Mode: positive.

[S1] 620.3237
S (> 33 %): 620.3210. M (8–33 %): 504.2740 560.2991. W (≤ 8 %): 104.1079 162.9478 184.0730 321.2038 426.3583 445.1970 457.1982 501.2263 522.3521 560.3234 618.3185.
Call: Mass differences fit H3PO4 to 522.3521. By mass alone: 104.1079 C5H14NO+. Commonly read as 104.1079 (choline), though other structures fit. Retention time: 114 s.

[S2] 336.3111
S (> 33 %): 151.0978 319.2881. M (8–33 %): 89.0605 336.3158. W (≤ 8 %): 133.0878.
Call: Tentative composition C18H42NO4+. A better scan would help confirm this. Retention time: 115 s.

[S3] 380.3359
S (> 33 %): 195.1225 [C8H19O5+] 363.3107 [C20H43O5+ loss of NH3]. M (8–33 %): 89.0604 133.0854 380.3364 [C20H46NO5+ (precursor)]. W (≤ 8 %): 177.1113 320.1962.
Call: Likely 3,6,9,12-Tetraoxatetracosan-1-ol, CCCCCCCCCCCCOCCOCCOCCOCCO or a close isomer (C20H42O5, [M+NH4]+). Retention time: 113 s.
Structure candidates for C20H42O5 [M+NH4]+, most likely first: 3,6,9,12-Tetraoxatetracosan-1-ol, CCCCCCCCCCCCOCCOCCOCCOCCO, p=79% | 2-[2-[2-[2-(3-methylundecoxy)ethoxy]ethoxy]ethoxy]ethanol, CCCCCCCCC(C)CCOCCOCCOCCOCCO, p=4% | something else, p=17%

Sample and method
Source: Homo sapiens
This injection: method: positive mode; treatment: before aromatase inhibitor therapy; time: baseline; clinical group: stopped therapy within 6 months due to arthralgia; material: serum
Project: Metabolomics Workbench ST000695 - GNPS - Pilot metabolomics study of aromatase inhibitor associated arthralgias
